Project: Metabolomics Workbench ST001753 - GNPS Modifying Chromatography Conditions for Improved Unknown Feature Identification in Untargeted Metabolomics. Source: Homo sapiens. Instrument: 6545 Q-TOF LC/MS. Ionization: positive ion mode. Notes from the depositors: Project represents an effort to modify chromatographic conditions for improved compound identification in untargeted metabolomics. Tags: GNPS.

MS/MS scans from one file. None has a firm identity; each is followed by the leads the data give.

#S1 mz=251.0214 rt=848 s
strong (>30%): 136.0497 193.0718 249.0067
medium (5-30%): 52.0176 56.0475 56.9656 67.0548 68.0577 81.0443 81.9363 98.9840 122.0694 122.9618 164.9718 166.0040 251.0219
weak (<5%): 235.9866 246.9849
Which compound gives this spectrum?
Probably not a sample metabolite as such: iron adduct ion, FeC7H15O6+.

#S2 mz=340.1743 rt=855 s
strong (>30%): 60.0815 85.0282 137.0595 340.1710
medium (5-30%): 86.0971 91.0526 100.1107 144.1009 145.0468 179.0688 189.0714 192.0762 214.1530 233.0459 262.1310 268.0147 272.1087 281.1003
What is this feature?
C17H26NO6+; most likely C17H25NO6 as [M+H]+. No structure assigned.
Peak assignments: m/z 340.1710 C17H26NO6+ (precursor); m/z 281.1003 C14H17O6+ loss of C3H9N; m/z 192.0762 C11H12O3+•; m/z 179.0688 C10H11O3+ loss of C7H15NO3; m/z 144.1009 C7H14NO2+ loss of C10H12O4; m/z 137.0595 C8H9O2+; m/z 100.1107 C6H14N+; m/z 86.0971 C5H12N+; m/z 85.0282 C4H5O2+; m/z 60.0815 C3H10N+

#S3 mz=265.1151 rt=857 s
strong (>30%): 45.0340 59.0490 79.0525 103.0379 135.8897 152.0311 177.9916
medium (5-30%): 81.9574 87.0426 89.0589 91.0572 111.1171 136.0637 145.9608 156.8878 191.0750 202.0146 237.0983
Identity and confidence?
By mass alone: 111.1171 C8H15+, 103.0379 C4H7O3+, 89.0589 C4H9O2+, 87.0426 C4H7O2+, 59.0490 C3H7O+, 45.0340 C2H5O+. Often a marker: 89.0589 (polyethylene glycol unit); isomers are possible.

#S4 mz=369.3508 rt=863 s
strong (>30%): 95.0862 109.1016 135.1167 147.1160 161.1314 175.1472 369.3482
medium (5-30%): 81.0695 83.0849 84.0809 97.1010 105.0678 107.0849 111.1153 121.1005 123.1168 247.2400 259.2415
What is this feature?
By mass alone: 135.1167 C10H15+, 123.1168 C9H15+, 121.1005 C9H13+, 109.1016 C8H13+, 107.0849 C8H11+, 97.1010 C7H13+, 95.0862 C7H11+, 84.0809 C5H10N+, 83.0849 C6H11+, 81.0695 C6H9+. Often a marker: 84.0809 (lysine or pipecolate immonium); isomers are possible.

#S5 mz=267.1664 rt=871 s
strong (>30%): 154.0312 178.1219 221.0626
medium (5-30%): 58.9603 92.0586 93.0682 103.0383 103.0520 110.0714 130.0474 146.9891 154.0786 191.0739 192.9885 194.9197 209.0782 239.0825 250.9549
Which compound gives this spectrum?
By mass alone: 103.0383 C4H7O3+.

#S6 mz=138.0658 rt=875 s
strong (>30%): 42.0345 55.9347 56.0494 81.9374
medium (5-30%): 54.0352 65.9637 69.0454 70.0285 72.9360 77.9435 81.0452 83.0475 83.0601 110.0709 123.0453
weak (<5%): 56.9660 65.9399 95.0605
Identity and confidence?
C6H8N3O+; most likely C6H7N3O as [M+H]+. No structure assigned.
Peak assignments: m/z 110.0709 C5H8N3+ loss of CO; m/z 83.0601 C4H7N2+ loss of C2HNO; m/z 81.0452 C4H5N2+ loss of C2H3NO; m/z 70.0285 C3H4NO+ loss of C3H4N2; m/z 69.0454 C3H5N2+ loss of C3H3NO; m/z 56.0494 C3H6N+ loss of C3H2N2O; m/z 42.0345 C2H4N+ loss of C4H4N2O

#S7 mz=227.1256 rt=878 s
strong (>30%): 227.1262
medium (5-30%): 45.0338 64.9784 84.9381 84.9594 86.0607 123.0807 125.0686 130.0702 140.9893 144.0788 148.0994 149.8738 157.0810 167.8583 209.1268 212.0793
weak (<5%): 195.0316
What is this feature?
By mass alone: 45.0338 C2H5O+.

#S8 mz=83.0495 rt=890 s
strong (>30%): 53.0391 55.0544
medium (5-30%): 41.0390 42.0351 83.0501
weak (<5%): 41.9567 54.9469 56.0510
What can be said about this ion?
C5H7O+; most likely C5H6O as [M+H]+. No structure assigned.
Peak assignments: m/z 83.0501 C5H7O+ (precursor); m/z 55.0544 C4H7+ loss of CO; m/z 53.0391 C4H5+ loss of CH2O; m/z 41.0390 C3H5+ loss of C2H2O
